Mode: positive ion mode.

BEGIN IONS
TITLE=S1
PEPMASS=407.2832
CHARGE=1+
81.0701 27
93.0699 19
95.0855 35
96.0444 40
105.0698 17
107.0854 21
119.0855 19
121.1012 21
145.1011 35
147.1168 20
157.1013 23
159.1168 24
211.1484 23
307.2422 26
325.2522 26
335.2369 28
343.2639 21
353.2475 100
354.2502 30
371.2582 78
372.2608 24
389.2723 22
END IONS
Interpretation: Neutral losses: H2O to 389.2723. By mass alone: 159.1168 C12H15+, 157.1013 C12H13+, 147.1168 C11H15+, 145.1011 C11H13+, 119.0855 C9H11+, 107.0854 C8H11+, 105.0698 C8H9+, 95.0855 C7H11+, 93.0699 C7H9+, 81.0701 C6H9+. RT = 202 s

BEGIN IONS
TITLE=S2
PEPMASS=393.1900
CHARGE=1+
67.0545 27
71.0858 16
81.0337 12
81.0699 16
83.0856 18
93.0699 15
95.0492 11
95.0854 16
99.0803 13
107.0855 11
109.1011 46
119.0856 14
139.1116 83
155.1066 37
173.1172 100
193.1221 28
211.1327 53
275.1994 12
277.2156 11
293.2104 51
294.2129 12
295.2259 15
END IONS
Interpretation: Tentative formulas, best first: C21H29O7+ (93% of fragment height). If right, neutral C21H28O7, [M+H]+. Under C21H29O7+: peaks explained: 293.2104 C18H29O3+, 277.2156 C18H29O2+, 275.1994 C18H27O2+, 211.1327 C12H19O3+, 193.1221 C12H17O2+, 173.1172 C9H17O3+, 155.1066 C9H15O2+, 139.1116 C9H15O+, 119.0856 C9H11+, 109.1011 C8H13+, 107.0855 C8H11+, 99.0803 C6H11O+, 95.0854 C7H11+, 95.0492 C6H7O+, 93.0699 C7H9+, 83.0856 C6H11+, 81.0699 C6H9+, 81.0337 C5H5O+, 71.0858 C5H11+, 67.0545 C5H7+. RT = 203 s

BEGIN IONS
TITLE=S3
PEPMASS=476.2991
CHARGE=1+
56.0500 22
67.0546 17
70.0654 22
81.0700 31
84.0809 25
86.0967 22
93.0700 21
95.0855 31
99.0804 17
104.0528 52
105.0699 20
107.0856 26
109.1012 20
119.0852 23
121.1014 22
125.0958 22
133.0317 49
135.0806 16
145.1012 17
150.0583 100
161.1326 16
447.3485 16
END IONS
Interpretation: By mass alone: 161.1326 C12H17+, 145.1012 C11H13+, 119.0852 C9H11+, 109.1012 C8H13+, 107.0856 C8H11+, 105.0699 C8H9+, 95.0855 C7H11+, 93.0700 C7H9+, 86.0967 C5H12N+, 84.0809 C5H10N+, 81.0700 C6H9+, 70.0654 C4H8N+, 67.0546 C5H7+, 56.0500 C3H6N+. Commonly read as 86.0967 (leucine or isoleucine immonium), 84.0809 (lysine or pipecolate immonium), 70.0654 (proline immonium), though other structures fit. RT = 204 s

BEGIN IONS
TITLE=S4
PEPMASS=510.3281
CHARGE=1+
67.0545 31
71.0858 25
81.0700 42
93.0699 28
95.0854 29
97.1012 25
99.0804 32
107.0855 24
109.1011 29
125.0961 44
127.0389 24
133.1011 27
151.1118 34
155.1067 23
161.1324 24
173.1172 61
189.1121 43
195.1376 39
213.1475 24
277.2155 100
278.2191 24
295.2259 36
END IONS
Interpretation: Likely formula C24H44O10 ([M+NH4]+, ion C24H48NO10+). Estimated probability 0.89. RT = 204 s.
Peaks: 67.0545: C5H7+; 71.0858: C5H11+; 81.0700: C6H9+; 93.0699: C7H9+; 95.0854: C7H11+; 97.1012: C7H13+; 99.0804: C6H11O+; 107.0855: C8H11+; 109.1011: C8H13+; 125.0961: C8H13O+; 127.0389: C6H7O3+; 151.1118: C10H15O+; 155.1067: C9H15O2+; 161.1324: C12H17+; 173.1172: C9H17O3+; 189.1121: C9H17O4+; 195.1376: C12H19O2+; 213.1475: C12H21O3+; 277.2155: C18H29O2+

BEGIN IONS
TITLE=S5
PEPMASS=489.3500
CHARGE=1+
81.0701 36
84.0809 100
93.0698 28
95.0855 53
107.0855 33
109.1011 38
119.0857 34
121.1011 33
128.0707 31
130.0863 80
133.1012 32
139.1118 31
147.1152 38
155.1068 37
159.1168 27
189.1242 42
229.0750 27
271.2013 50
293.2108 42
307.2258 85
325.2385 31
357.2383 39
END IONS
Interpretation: By mass alone: 159.1168 C12H15+, 119.0857 C9H11+, 109.1011 C8H13+, 107.0855 C8H11+, 95.0855 C7H11+, 93.0698 C7H9+, 84.0809 C5H10N+, 81.0701 C6H9+. Commonly read as 84.0809 (lysine or pipecolate immonium), though other structures fit. RT = 204 s

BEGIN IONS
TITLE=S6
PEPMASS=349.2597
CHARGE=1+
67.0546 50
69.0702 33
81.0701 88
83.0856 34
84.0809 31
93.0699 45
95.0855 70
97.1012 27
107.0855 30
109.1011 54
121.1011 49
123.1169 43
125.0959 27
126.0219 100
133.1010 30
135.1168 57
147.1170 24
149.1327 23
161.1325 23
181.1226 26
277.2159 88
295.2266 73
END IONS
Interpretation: Neutral losses: 3 H2O to 295.2266. By mass alone: 161.1325 C12H17+, 149.1327 C11H17+, 147.1170 C11H15+, 135.1168 C10H15+, 123.1169 C9H15+, 109.1011 C8H13+, 107.0855 C8H11+, 97.1012 C7H13+, 95.0855 C7H11+, 93.0699 C7H9+, 84.0809 C5H10N+, 83.0856 C6H11+, 81.0701 C6H9+, 69.0702 C5H9+, 67.0546 C5H7+. Commonly read as 84.0809 (lysine or pipecolate immonium), though other structures fit. RT = 204 s

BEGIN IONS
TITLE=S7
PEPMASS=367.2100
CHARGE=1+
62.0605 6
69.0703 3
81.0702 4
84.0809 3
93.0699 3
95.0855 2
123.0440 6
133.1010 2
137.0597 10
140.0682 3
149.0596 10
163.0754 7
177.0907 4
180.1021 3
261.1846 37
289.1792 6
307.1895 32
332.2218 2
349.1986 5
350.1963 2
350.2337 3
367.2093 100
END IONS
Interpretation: Tentative composition C20H31O6+. The call may need more than this one scan. Estimated probability 0.67. RT = 205 s.
Peaks: 69.0703: C5H9+; 81.0702: C6H9+; 93.0699: C7H9+; 95.0855: C7H11+; 123.0440: C7H7O2+; 137.0597: C8H9O2+; 149.0596: C9H9O2+; 163.0754: C10H11O2+; 177.0907: C11H13O2+ (loss of C9H18O4); 261.1846: C17H25O2+ (loss of C3H6O4); 289.1792: C18H25O3+ (loss of C2H6O3); 307.1895: C18H27O4+ (loss of C2H4O2); 349.1986: C20H29O5+ (loss of H2O); 367.2093: C20H31O6+ precursor

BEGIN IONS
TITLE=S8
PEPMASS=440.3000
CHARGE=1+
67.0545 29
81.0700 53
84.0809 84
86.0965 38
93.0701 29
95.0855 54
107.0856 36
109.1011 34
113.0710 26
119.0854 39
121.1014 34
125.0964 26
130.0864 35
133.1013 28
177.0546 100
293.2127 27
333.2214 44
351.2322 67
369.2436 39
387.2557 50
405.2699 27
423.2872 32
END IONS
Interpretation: Composition C24H42NO6+; not identified further. A better scan would help confirm this. Estimated probability 0.96. RT = 205 s.
Peaks: 67.0545: C5H7+; 81.0700: C6H9+; 93.0701: C7H9+; 95.0855: C7H11+; 107.0856: C8H11+; 109.1011: C8H13+; 119.0854: C9H11+; 125.0964: C8H13O+; 177.0546: C10H9O3+; 293.2127: C18H29O3+ (loss of C6H13NO3); 351.2322: C24H31O2+ (loss of H11NO4); 369.2436: C24H33O3+ (loss of H9NO3); 387.2557: C24H35O4+ (loss of 2 H2O + NH3)

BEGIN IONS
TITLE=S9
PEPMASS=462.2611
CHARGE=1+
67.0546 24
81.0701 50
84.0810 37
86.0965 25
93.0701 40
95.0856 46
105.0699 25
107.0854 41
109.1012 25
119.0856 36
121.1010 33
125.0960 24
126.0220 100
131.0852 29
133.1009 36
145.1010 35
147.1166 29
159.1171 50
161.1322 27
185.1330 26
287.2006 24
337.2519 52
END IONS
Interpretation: By mass alone: 161.1322 C12H17+, 159.1171 C12H15+, 147.1166 C11H15+, 145.1010 C11H13+, 131.0852 C10H11+, 119.0856 C9H11+, 109.1012 C8H13+, 107.0854 C8H11+, 105.0699 C8H9+, 95.0856 C7H11+, 93.0701 C7H9+, 86.0965 C5H12N+, 84.0810 C5H10N+, 81.0701 C6H9+, 67.0546 C5H7+. Commonly read as 86.0965 (leucine or isoleucine immonium), 84.0810 (lysine or pipecolate immonium), though other structures fit. Tentative formulas, best first: C22H41NO7P+ (100% of fragment height). RT = 206 s

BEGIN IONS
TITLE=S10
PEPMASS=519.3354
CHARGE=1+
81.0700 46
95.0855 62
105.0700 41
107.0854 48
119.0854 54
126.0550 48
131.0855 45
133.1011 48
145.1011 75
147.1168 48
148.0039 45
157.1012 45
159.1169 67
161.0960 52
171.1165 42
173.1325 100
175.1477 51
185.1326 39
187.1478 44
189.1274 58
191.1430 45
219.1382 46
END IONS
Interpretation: By mass alone: 173.1325 C13H17+, 171.1165 C13H15+, 159.1169 C12H15+, 157.1012 C12H13+, 147.1168 C11H15+, 145.1011 C11H13+, 131.0855 C10H11+, 119.0854 C9H11+, 107.0854 C8H11+, 105.0700 C8H9+, 95.0855 C7H11+, 81.0700 C6H9+. RT = 207 s

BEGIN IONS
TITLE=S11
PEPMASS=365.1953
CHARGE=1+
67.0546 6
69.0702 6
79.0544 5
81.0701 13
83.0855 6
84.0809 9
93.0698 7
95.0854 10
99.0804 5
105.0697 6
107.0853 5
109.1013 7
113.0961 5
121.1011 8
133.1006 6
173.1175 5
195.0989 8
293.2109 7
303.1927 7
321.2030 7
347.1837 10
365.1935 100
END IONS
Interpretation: Neutral losses: H2O to 347.1837. By mass alone: 109.1013 C8H13+, 107.0853 C8H11+, 105.0697 C8H9+, 95.0854 C7H11+, 93.0698 C7H9+, 84.0809 C5H10N+, 83.0855 C6H11+, 81.0701 C6H9+, 79.0544 C6H7+, 69.0702 C5H9+, 67.0546 C5H7+. Commonly read as 84.0809 (lysine or pipecolate immonium), though other structures fit. RT = 207 s

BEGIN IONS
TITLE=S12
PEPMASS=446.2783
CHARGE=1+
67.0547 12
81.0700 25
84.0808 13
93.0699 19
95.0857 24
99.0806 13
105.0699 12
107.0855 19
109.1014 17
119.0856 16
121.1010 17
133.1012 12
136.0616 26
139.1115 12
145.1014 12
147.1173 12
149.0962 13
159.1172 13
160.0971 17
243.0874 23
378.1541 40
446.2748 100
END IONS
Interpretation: By mass alone: 159.1172 C12H15+, 147.1173 C11H15+, 145.1014 C11H13+, 119.0856 C9H11+, 109.1014 C8H13+, 107.0855 C8H11+, 105.0699 C8H9+, 95.0857 C7H11+, 93.0699 C7H9+, 84.0808 C5H10N+, 81.0700 C6H9+, 67.0547 C5H7+. Commonly read as 84.0808 (lysine or pipecolate immonium), though other structures fit. RT = 207 s

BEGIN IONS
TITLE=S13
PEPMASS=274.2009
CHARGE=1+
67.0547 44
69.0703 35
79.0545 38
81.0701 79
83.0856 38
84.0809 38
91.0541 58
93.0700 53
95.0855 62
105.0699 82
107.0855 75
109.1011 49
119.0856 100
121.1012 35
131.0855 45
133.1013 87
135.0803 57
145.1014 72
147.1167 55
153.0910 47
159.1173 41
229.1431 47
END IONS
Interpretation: Likely formula C14H27NO4 ([M+H]+, ion C14H28NO4+). Estimated probability 0.72. RT = 208 s.
Peaks: 67.0547: C5H7+; 69.0703: C5H9+; 79.0545: C6H7+ (loss of C8H21NO4); 81.0701: C6H9+ (loss of C8H19NO4); 83.0856: C6H11+ (loss of C8H17NO4); 84.0809: C5H10N+ (loss of C9H18O4); 91.0541: C7H7+ (loss of C7H21NO4); 93.0700: C7H9+ (loss of C7H19NO4); 95.0855: C7H11+ (loss of C7H17NO4); 105.0699: C8H9+ (loss of C6H19NO4); 107.0855: C8H11+ (loss of C6H17NO4); 109.1011: C8H13+ (loss of C6H15NO4); 119.0856: C9H11+ (loss of C5H17NO4); 131.0855: C10H11+ (loss of C4H17NO4); 135.0803: C9H11O+ (loss of C5H17NO3); 145.1014: C11H13+ (loss of C3H15NO4); 147.1167: C11H15+ (loss of C3H13NO4); 159.1173: C12H15+ (loss of C2H13NO4); 229.1431: C12H21O4+ (loss of C2H7N)

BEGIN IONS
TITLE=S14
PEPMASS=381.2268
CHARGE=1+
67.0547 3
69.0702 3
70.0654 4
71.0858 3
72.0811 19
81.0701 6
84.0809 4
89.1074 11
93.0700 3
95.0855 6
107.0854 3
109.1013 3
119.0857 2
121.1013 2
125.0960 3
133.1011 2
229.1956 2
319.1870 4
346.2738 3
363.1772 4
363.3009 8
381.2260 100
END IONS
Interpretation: By mass alone: 119.0857 C9H11+, 109.1013 C8H13+, 107.0854 C8H11+, 95.0855 C7H11+, 93.0700 C7H9+, 89.1074 C4H13N2+, 84.0809 C5H10N+, 81.0701 C6H9+, 72.0811 C4H10N+, 71.0858 C5H11+, 70.0654 C4H8N+, 69.0702 C5H9+, 67.0547 C5H7+. Commonly read as 84.0809 (lysine or pipecolate immonium), 70.0654 (proline immonium), though other structures fit. RT = 208 s

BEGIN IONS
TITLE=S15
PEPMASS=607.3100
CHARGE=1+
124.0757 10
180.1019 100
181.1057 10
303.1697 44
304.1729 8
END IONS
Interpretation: Likely formula C33H42N4O7 ([M+H]+, ion C33H43N4O7+). Estimated probability 0.89. RT = 208 s.
Peaks: 124.0757: C7H10NO+; 180.1019: C10H14NO2+; 303.1697: C17H23N2O3+

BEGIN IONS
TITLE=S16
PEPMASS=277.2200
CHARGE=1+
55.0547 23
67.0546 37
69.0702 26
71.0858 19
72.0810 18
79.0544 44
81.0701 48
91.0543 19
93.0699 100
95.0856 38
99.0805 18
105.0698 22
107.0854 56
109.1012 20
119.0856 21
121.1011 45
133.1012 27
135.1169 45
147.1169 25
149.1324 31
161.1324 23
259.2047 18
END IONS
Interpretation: By mass alone: 72.0810 C4H10N+, 71.0858 C5H11+, 69.0702 C5H9+, 67.0546 C5H7+, 55.0547 C4H7+. RT = 209 s

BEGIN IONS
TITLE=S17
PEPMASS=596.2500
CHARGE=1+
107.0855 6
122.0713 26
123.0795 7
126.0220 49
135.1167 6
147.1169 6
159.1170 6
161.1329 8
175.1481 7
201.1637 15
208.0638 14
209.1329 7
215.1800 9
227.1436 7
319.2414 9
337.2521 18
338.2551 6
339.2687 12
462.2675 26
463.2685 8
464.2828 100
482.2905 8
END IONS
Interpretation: [M+H]+ of C26H45NO10S2; a weak lead is 3-Sulfocholyltaurine, CC(CCC(=O)NCCS(=O)(=O)O)C1CCC2C3C(O)CC4CC(OS(=O)(=O)O)CCC4(C)C3CC(O)C12C or something close to it. Estimated probability 0.52. RT = 209 s.
Candidates for C26H45NO10S2 [M+H]+, with the chance of each: 3-Sulfocholyltaurine, CC(CCC(=O)NCCS(=O)(=O)O)C1CCC2C3C(O)CC4CC(OS(=O)(=O)O)CCC4(C)C3CC(O)C12C 0.15; CC(CCC(=O)NCCS(=O)(=O)O)C1CCC2C3C(OS(=O)(=O)O)CC4CC(O)CCC4(C)C3CC(O)C12C 0.09; CC(CCC(=O)NCCS(=O)(=O)O)C1CCC2C3C(OS(=O)(=O)O)C(O)C4CC(O)CCC4(C)C3CCC12C 0.05; other 0.71
Peaks: 107.0855: C8H11+; 123.0795: C8H11O+; 126.0220: C2H8NO3S+; 135.1167: C10H15+; 147.1169: C11H15+; 159.1170: C12H15+; 161.1329: C12H17+; 175.1481: C13H19+; 201.1637: C15H21+; 208.0638: C7H14NO4S+; 209.1329: C16H17+; 215.1800: C16H23+; 227.1436: C16H19O+; 319.2414: C24H31+; 337.2521: C24H33O+; 339.2687: C24H35O+; 464.2828: C22H42NO9+ (loss of C4H4OS2)

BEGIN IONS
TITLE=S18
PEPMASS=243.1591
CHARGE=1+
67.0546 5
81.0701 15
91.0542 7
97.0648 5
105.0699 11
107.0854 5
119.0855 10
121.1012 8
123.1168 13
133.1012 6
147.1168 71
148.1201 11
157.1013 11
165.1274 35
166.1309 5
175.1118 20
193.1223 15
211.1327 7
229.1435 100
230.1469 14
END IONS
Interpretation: A weak lead: FA 12:2;O2 methyl ester, C13H22O4, [M+H]+. Estimated probability 0.54. RT = 209 s.
Peaks: 67.0546: C5H7+ (loss of C8H16O4); 81.0701: C6H9+ (loss of C7H14O4); 91.0542: C7H7+ (loss of C6H16O4); 97.0648: C6H9O+ (loss of C7H14O3); 105.0699: C8H9+ (loss of C5H14O4); 107.0854: C8H11+ (loss of C5H12O4); 119.0855: C9H11+ (loss of C4H12O4); 123.1168: C9H15+ (loss of C4H8O4); 147.1168: C11H15+ (loss of C2H8O4); 157.1013: C12H13+ (loss of CH10O4); 165.1274: C11H17O+ (loss of C2H6O3); 175.1118: C12H15O+ (loss of CH8O3); 193.1223: C12H17O2+ (loss of CH6O2); 211.1327: C12H19O3+ (loss of CH4O); 229.1435: C12H21O4+ (loss of CH2)

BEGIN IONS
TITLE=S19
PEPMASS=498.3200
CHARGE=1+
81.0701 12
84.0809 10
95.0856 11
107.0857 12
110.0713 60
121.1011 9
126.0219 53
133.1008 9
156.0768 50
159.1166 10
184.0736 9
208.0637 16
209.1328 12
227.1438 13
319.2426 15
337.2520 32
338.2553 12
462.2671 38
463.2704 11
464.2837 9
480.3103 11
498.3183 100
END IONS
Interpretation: Neutral losses: H2O to 480.3103. By mass alone: 159.1166 C12H15+, 107.0857 C8H11+, 95.0856 C7H11+, 84.0809 C5H10N+, 81.0701 C6H9+. Commonly read as 84.0809 (lysine or pipecolate immonium), though other structures fit. RT = 209 s

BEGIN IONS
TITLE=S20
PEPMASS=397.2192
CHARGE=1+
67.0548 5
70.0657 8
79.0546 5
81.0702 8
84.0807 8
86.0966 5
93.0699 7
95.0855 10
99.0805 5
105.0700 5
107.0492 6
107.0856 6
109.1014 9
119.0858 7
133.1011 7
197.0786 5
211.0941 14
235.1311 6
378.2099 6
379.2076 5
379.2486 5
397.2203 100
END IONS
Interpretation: Neutral losses: H2O to 379.2076. By mass alone: 119.0858 C9H11+, 109.1014 C8H13+, 107.0856 C8H11+, 105.0700 C8H9+, 95.0855 C7H11+, 93.0699 C7H9+, 86.0966 C5H12N+, 84.0807 C5H10N+, 81.0702 C6H9+, 79.0546 C6H7+, 70.0657 C4H8N+, 67.0548 C5H7+. Commonly read as 86.0966 (leucine or isoleucine immonium), 84.0807 (lysine or pipecolate immonium), 70.0657 (proline immonium), though other structures fit. RT = 210 s

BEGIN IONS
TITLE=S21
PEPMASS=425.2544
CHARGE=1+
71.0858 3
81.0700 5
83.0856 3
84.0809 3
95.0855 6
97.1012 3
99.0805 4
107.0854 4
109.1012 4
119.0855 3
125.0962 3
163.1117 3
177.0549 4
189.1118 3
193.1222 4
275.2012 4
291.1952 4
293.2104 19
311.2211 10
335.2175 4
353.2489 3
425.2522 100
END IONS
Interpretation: Neutral losses: C5H8O4 to 293.2104. By mass alone: 119.0855 C9H11+, 109.1012 C8H13+, 107.0854 C8H11+, 97.1012 C7H13+, 95.0855 C7H11+, 84.0809 C5H10N+, 83.0856 C6H11+, 81.0700 C6H9+, 71.0858 C5H11+. Commonly read as 84.0809 (lysine or pipecolate immonium), though other structures fit. Tentative formulas, best first: C24H33N4O3+ (96% of fragment height). RT = 210 s

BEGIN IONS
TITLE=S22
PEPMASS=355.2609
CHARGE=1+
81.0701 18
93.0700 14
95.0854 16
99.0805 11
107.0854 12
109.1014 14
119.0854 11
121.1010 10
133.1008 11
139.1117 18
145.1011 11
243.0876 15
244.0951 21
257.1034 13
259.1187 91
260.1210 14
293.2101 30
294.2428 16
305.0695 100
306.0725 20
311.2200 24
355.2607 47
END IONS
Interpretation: Tentative composition C24H35O2+. A better scan would help confirm this. Some main peaks are unassigned, so the spectrum may be mixed. RT = 210 s

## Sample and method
Organism: Mus musculus
Mass spectrometer: Q Exactive
Preparation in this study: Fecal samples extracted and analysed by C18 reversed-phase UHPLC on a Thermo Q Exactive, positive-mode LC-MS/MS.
Medium: regular chow diet
Strain: C57BL/6N
Treatment: sleep disruption
Method: C18 RP UHPLC, Q Exactive, positive mode
Material: feces
Time: before sleep disruption
Latitude and longitude as deposited: 42.06 N, 87.67 W
Study: ONR MouseStudy
Accession: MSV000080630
